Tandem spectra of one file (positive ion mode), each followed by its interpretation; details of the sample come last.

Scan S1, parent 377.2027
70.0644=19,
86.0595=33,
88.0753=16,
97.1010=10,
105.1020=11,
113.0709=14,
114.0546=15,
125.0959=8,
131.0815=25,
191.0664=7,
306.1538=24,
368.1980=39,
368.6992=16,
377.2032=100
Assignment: Small ions: 131.0815 C5H11N2O2+, 125.0959 C8H13O+, 114.0546 C5H8NO2+, 113.0709 C5H9N2O+, 105.1020 C4H13N2O+, 97.1010 C7H13+, 88.0753 C4H10NO+, 86.0595 C4H8NO+. tR 202 s.

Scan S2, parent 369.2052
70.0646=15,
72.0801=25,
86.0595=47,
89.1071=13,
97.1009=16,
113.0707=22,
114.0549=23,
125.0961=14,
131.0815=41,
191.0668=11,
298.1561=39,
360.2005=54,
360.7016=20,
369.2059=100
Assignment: Small ions: 131.0815 C5H11N2O2+, 125.0961 C8H13O+, 114.0549 C5H8NO2+, 113.0707 C5H9N2O+, 97.1009 C7H13+, 89.1071 C4H13N2+, 86.0595 C4H8NO+, 72.0801 C4H10N+, 70.0646 C4H8N+. Commonly read as 70.0646 (proline immonium), though other structures fit. tR 202 s.

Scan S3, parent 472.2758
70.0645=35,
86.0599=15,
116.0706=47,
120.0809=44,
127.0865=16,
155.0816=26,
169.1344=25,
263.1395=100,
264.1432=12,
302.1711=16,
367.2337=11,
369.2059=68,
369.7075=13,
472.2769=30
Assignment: Likely formula C21H37N5O7 ([M+H]+, ion C21H38N5O7+). Estimated probability 0.70. tR 191 s.
Chance of each structure for C21H37N5O7 [M+H]+: CC(C)CC(N)C(=O)NCC(=O)N1CCCC1C(=O)NC(C(=O)NC(CO)C(=O)O)C(C)C (in silico) (0.07); CCC(C)C(N)C(=O)NCC(=O)N1CCCC1C(=O)NC(C(=O)NC(CO)C(=O)O)C(C)C (in silico) (0.05); other (0.88)
Peak assignments: m/z 70.0645 C4H8N+; m/z 86.0599 C4H8NO+; m/z 116.0706 C5H10NO2+; m/z 127.0865 C6H11N2O+; m/z 155.0816 C7H11N2O2+; m/z 169.1344 C9H17N2O+; m/z 263.1395 C14H19N2O3+; m/z 302.1711 C13H24N3O5+; m/z 367.2337 C18H31N4O4+; m/z 472.2769 precursor

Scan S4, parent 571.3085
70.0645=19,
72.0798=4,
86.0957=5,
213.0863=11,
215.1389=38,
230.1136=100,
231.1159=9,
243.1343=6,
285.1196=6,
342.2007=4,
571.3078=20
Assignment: [M+H]+ of C25H42N6O9; a weak lead is CCC(C)C(NC(=O)C(N)CCC(=O)O)C(=O)NC(C(=O)N1CCCC1C(=O)NC(CC(N)=O)C(=O)O)C(C)C or something close to it. This scan alone may not settle the call. Estimated probability 0.52. tR 176 s.
Chance of each structure for C25H42N6O9 [M+H]+: CCC(C)C(NC(=O)C(N)CCC(=O)O)C(=O)NC(C(=O)N1CCCC1C(=O)NC(CC(N)=O)C(=O)O)C(C)C (0.39); other (0.61)
Peak assignments: m/z 70.0645 C4H8N+; m/z 86.0957 C5H12N+; m/z 213.0863 C9H13N2O4+; m/z 215.1389 C10H19N2O3+; m/z 230.1136 C9H16N3O4+; m/z 285.1196 C11H17N4O5+; m/z 571.3078 precursor

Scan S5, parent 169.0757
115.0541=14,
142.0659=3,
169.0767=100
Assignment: [M+H]+ of C11H8N2; best candidate, uncertain: Norharman, c1ccc2c(c1)[nH]c1cnccc12. Class: Indoles and derivatives. Estimated probability 0.54. tR 165 s.
Chance of each structure for C11H8N2 [M+H]+: Norharman, c1ccc2c(c1)[nH]c1cnccc12 (0.54); 5-Carboline, c1ccc2c(c1)[nH]c1ccncc12 (0.04); other (0.42)
Peak assignments: m/z 115.0541 C9H7+ loss of C2H2N2; m/z 142.0659 C10H8N+ loss of HCN; m/z 169.0767 precursor

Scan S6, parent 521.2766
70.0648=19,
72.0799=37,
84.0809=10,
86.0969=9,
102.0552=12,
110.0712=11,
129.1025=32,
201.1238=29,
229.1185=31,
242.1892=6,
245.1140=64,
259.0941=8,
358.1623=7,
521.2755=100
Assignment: Small ions: 129.1025 C6H13N2O+, 110.0712 C5H8N3+, 102.0552 C4H8NO2+, 86.0969 C5H12N+, 84.0809 C5H10N+, 70.0648 C4H8N+. Commonly read as 110.0712 (histidine immonium), 84.0809 (lysine or pipecolate immonium), 70.0648 (proline immonium), though other structures fit. tR 213 s.

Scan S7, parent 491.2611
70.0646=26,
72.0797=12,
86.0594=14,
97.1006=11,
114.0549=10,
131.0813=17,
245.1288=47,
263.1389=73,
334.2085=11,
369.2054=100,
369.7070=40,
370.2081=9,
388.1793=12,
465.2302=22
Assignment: Small ions: 131.0813 C5H11N2O2+, 114.0549 C5H8NO2+, 97.1006 C7H13+, 86.0594 C4H8NO+, 70.0646 C4H8N+. Commonly read as 70.0646 (proline immonium), though other structures fit. tR 225 s.

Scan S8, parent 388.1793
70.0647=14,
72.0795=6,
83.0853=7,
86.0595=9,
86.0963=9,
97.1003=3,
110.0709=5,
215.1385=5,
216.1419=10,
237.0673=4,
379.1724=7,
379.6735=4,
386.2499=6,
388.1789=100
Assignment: Small ions: 110.0709 C5H8N3+, 86.0963 C5H12N+, 86.0595 C4H8NO+, 83.0853 C6H11+, 70.0647 C4H8N+. Commonly read as 110.0709 (histidine immonium), 86.0963 (leucine or isoleucine immonium), 70.0647 (proline immonium), though other structures fit. Candidate ion formulas, none certain: C18H30NO6S+ 0.13. tR 224 s.

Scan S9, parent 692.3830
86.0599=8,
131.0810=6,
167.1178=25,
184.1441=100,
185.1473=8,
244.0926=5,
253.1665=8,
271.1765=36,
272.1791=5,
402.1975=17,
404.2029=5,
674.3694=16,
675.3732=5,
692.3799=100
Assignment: Small ions: 167.1178 C9H15N2O+, 131.0810 C5H11N2O2+, 86.0599 C4H8NO+. Candidate ion formulas, none certain: C29H54N7O12+ 0.16. tR 204 s.

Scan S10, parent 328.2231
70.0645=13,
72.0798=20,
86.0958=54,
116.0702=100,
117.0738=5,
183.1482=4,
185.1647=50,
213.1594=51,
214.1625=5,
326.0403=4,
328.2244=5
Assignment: [M+H]+ of C16H29N3O4; a weak lead is Leu-Val-Pro, CC(C)CC(N)C(=O)NC(C(=O)N1CCCC1C(=O)O)C(C)C or something close to it. Class: Carboxylic acids and derivatives. Estimated probability 0.52. tR 120 s.
Chance of each structure for C16H29N3O4 [M+H]+: Ile-Val-Pro, CCC(C)C(N)C(=O)NC(C(=O)N1CCCC1C(=O)O)C(C)C (0.10); Val-Ile-Pro, CCC(C)C(NC(=O)C(N)C(C)C)C(=O)N1CCCC1C(=O)O (0.08); Leu-Val-Pro, CC(C)CC(N)C(=O)NC(C(=O)N1CCCC1C(=O)O)C(C)C (0.06); Val-Leu-Pro, CC(C)CC(NC(=O)C(N)C(C)C)C(=O)N1CCCC1C(=O)O (0.04); other (0.72)
Peak assignments: m/z 70.0645 C4H8N+; m/z 72.0798 C4H10N+; m/z 86.0958 C5H12N+; m/z 116.0702 C5H10NO2+; m/z 183.1482 C10H19N2O+; m/z 185.1647 C10H21N2O+; m/z 213.1594 C11H21N2O2+; m/z 328.2244 precursor

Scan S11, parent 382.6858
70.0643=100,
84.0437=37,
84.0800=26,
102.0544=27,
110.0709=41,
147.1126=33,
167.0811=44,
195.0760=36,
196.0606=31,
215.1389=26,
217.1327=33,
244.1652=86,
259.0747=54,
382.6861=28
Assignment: Small ions: 147.1126 C6H15N2O2+, 110.0709 C5H8N3+, 102.0544 C4H8NO2+, 84.0437 C4H6NO+. Commonly read as 110.0709 (histidine immonium), 84.0437 (glutamate or glutamine fragment), though other structures fit. tR 152 s.

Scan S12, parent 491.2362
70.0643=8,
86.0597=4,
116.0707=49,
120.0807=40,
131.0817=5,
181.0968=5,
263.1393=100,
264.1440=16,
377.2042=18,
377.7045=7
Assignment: Small ions: 131.0817 C5H11N2O2+, 116.0707 C5H10NO2+. tR 177 s.

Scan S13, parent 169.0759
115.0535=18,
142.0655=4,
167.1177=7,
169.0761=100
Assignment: [M+H]+ of C11H8N2; best candidate, uncertain: Norharman, c1ccc2c(c1)[nH]c1cnccc12. Class: Indoles and derivatives. Estimated probability 0.55. tR 187 s.
Chance of each structure for C11H8N2 [M+H]+: Norharman, c1ccc2c(c1)[nH]c1cnccc12 (0.55); 5-Carboline, c1ccc2c(c1)[nH]c1ccncc12 (0.04); other (0.41)
Peak assignments: m/z 115.0535 C9H7+ loss of C2H2N2; m/z 142.0655 C10H8N+ loss of HCN; m/z 169.0761 precursor

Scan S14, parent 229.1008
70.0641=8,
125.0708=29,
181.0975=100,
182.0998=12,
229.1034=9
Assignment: [M+H]+ of C10H16N2O2S; a weak lead is cyclo(methionylpropyl), CSCCC1NC(=O)C2CCCN2C1=O or something close to it. Estimated probability 0.60. tR 159 s.
Chance of each structure for C10H16N2O2S [M+H]+: cyclo(methionylpropyl), CSCCC1NC(=O)C2CCCN2C1=O (0.60); other (0.40)
Peak assignments: m/z 70.0641 C4H8N+; m/z 125.0708 C6H9N2O+; m/z 181.0975 C9H13N2O2+ loss of CH4S

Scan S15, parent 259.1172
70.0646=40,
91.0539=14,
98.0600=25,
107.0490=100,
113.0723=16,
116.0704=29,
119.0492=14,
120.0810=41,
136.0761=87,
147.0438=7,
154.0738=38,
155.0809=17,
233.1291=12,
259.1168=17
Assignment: Small ions: 136.0761 C8H10NO+, 116.0704 C5H10NO2+, 107.0490 C7H7O+, 98.0600 C5H8NO+, 91.0539 C7H7+, 70.0646 C4H8N+. Commonly read as 136.0761 (tyrosine immonium), 70.0646 (proline immonium), though other structures fit. tR 124 s.

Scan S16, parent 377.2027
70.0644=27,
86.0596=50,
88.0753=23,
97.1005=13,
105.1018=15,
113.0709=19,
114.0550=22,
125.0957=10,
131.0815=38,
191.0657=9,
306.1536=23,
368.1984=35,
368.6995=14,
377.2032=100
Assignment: Small ions: 131.0815 C5H11N2O2+, 114.0550 C5H8NO2+, 113.0709 C5H9N2O+, 105.1018 C4H13N2O+, 97.1005 C7H13+, 88.0753 C4H10NO+, 86.0596 C4H8NO+. tR 126 s.

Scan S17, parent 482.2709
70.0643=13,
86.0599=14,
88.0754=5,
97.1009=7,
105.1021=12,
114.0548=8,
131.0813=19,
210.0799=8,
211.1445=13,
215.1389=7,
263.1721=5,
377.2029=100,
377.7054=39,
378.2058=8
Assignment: Small ions: 131.0813 C5H11N2O2+, 114.0548 C5H8NO2+, 105.1021 C4H13N2O+, 97.1009 C7H13+, 88.0754 C4H10NO+, 86.0599 C4H8NO+. tR 210 s.

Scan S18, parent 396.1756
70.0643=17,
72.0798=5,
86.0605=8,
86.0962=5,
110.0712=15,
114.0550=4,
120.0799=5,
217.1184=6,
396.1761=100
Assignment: Small ions: 114.0550 C5H8NO2+, 110.0712 C5H8N3+, 86.0962 C5H12N+, 86.0605 C4H8NO+. Commonly read as 110.0712 (histidine immonium), 86.0962 (leucine or isoleucine immonium), though other structures fit. tR 210 s.

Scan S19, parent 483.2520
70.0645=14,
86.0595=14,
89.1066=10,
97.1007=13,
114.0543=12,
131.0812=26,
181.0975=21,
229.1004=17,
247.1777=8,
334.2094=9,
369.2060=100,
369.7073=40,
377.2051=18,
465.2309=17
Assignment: Small ions: 131.0812 C5H11N2O2+, 97.1007 C7H13+, 86.0595 C4H8NO+, 70.0645 C4H8N+. tR 178 s.

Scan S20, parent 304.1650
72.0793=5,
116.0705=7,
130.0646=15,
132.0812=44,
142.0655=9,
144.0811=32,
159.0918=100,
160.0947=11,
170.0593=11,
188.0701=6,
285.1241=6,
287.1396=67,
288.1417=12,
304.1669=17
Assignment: Likely tryptophylvaline, CC(C)C(NC(=O)C(N)Cc1c[nH]c2ccccc12)C(=O)O or a close isomer (C16H21N3O3, [M+H]+). Class: Carboxylic acids and derivatives. Estimated probability 0.74. tR 155 s.
Chance of each structure for C16H21N3O3 [M+H]+: tryptophylvaline, CC(C)C(NC(=O)C(N)Cc1c[nH]c2ccccc12)C(=O)O (0.74); other (0.26)
Peak assignments: m/z 116.0705 C5H10NO2+; m/z 130.0646 C9H8N+; m/z 132.0812 C9H10N+; m/z 142.0655 C10H8N+; m/z 144.0811 C10H10N+; m/z 159.0918 C10H11N2+; m/z 170.0593 C11H8NO+; m/z 188.0701 C11H10NO2+; m/z 287.1396 C16H19N2O3+ loss of NH3; m/z 304.1669 precursor

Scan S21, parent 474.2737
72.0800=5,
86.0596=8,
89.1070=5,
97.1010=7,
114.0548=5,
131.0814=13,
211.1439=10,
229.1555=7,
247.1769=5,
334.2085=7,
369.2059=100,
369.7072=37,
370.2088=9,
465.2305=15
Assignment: Small ions: 131.0814 C5H11N2O2+, 114.0548 C5H8NO2+, 97.1010 C7H13+, 86.0596 C4H8NO+. tR 220 s.

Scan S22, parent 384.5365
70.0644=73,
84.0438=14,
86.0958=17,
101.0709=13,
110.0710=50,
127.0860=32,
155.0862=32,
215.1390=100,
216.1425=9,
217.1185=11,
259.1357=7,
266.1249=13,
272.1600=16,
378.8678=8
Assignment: Small ions: 155.0862 C12H11+, 110.0710 C5H8N3+, 101.0709 C4H9N2O+, 86.0958 C5H12N+, 84.0438 C4H6NO+. Commonly read as 110.0710 (histidine immonium), 86.0958 (leucine or isoleucine immonium), though other structures fit. tR 147 s.

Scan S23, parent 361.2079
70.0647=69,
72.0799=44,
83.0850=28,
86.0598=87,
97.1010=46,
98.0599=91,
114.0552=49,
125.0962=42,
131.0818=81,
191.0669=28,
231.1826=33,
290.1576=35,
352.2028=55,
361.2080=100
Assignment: Best ion formula, uncertain: C15H29N4O6+. This spectrum alone may not be enough to confirm it. Estimated probability 0.58. tR 225 s.
Peak assignments: m/z 70.0647 C4H8N+; m/z 72.0799 C4H10N+; m/z 83.0850 C6H11+; m/z 86.0598 C4H8NO+; m/z 97.1010 C7H13+; m/z 98.0599 C5H8NO+; m/z 114.0552 C5H8NO2+; m/z 125.0962 C8H13O+; m/z 131.0818 C5H11N2O2+; m/z 191.0669 C6H11N2O5+; m/z 361.2080 precursor

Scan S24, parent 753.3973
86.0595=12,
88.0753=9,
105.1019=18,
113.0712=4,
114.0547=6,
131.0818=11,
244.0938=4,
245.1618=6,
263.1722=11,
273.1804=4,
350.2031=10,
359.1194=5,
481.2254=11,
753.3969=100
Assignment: Small ions: 131.0818 C5H11N2O2+, 114.0547 C5H8NO2+, 113.0712 C5H9N2O+, 105.1019 C4H13N2O+, 88.0753 C4H10NO+, 86.0595 C4H8NO+. Candidate ion formulas, none certain: C42H53N6O7+ 0.14. tR 198 s.

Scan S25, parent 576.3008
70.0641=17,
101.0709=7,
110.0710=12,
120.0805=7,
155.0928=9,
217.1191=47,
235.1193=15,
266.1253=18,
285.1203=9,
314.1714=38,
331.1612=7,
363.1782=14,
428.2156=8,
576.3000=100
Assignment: Best ion formula, uncertain: C23H42N7O10+. This spectrum alone may not be enough to confirm it. Estimated probability 0.70. tR 152 s.
Peak assignments: m/z 101.0709 C4H9N2O+; m/z 110.0710 C5H8N3+; m/z 155.0928 C6H11N4O+; m/z 235.1193 C11H15N4O2+; m/z 266.1253 C11H16N5O3+; m/z 363.1782 C18H25N3O5+•; m/z 576.3000 precursor

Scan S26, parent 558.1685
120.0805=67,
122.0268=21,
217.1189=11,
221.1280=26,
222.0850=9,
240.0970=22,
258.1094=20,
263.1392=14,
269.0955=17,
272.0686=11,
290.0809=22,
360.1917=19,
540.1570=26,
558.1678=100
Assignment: Best ion formula, uncertain: C22H32N5O8S2+. Estimated probability 0.69. tR 148 s.
Chance of each structure for C22H31N5O8S2 [M+H]+: CC(O)C1NC(=O)C(CO)NC(=O)C(N)CSSCC(C(=O)O)NC(=O)C(Cc2ccccc2)NC1=O (in silico) (0.12); other (0.88)
Peak assignments: m/z 122.0268 C3H8NO2S+; m/z 217.1189 C9H17N2O4+; m/z 221.1280 C12H17N2O2+; m/z 222.0850 C6H16N5S2+; m/z 263.1392 C14H19N2O3+; m/z 540.1570 C22H30N5O7S2+ loss of H2O; m/z 558.1678 precursor

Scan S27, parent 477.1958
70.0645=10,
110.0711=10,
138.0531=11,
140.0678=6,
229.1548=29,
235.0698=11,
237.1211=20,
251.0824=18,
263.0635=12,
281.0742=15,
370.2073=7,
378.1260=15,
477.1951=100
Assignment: Likely formula C20H30N4O8 ([M+Na]+, ion C20H30N4NaO8+). Estimated probability 0.90. tR 179 s.
Chance of each structure for C20H30N4O8 [M+Na]+: CC(C)C(NC(=O)C1CCCN1C(=O)C(CCC(=O)O)NC(=O)C1CCC(=O)N1)C(=O)O (in silico) (0.15); other (0.85)
Peak assignments: m/z 70.0645 C4H8N+; m/z 110.0711 C5H8N3+; m/z 138.0531 C5H9NNaO2+; m/z 140.0678 C5H11NNaO2+; m/z 229.1548 C11H21N2O3+; m/z 235.0698 C9H12N2NaO4+; m/z 237.1211 C10H18N2NaO3+; m/z 263.0635 C10H12N2NaO5+; m/z 281.0742 C10H14N2NaO6+; m/z 378.1260 C15H21N3NaO7+ loss of C5H9NO; m/z 477.1951 precursor

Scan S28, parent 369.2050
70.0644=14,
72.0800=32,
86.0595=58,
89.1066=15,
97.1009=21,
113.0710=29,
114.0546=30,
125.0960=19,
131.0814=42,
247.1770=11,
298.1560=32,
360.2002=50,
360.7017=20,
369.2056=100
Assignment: Small ions: 131.0814 C5H11N2O2+, 125.0960 C8H13O+, 114.0546 C5H8NO2+, 113.0710 C5H9N2O+, 97.1009 C7H13+, 86.0595 C4H8NO+. tR 127 s.

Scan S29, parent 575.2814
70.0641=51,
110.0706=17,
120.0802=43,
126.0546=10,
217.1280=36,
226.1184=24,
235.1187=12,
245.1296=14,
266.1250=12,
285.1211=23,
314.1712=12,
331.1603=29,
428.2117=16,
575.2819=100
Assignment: Composition C27H39N6O8+; not identified further. Class: Polypeptides. Estimated probability 0.93. tR 140 s.
Peak assignments: m/z 110.0706 C5H8N3+; m/z 126.0546 C6H8NO2+; m/z 226.1184 C10H16N3O3+; m/z 235.1187 C11H15N4O2+; m/z 266.1250 C11H16N5O3+; m/z 314.1712 C14H24N3O5+; m/z 331.1603 C13H23N4O6+; m/z 575.2819 precursor

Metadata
Sample origin: Burkholderia
MS platform: impact
Preparation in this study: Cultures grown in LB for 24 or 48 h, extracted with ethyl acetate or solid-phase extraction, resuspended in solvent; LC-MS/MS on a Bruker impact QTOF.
Extract: solid-phase extraction
Strain: Burkholderia dolosa AU0645
Medium: LB
Time: 48 h
Dataset: Burkholderia trimethoprim LB
Accession: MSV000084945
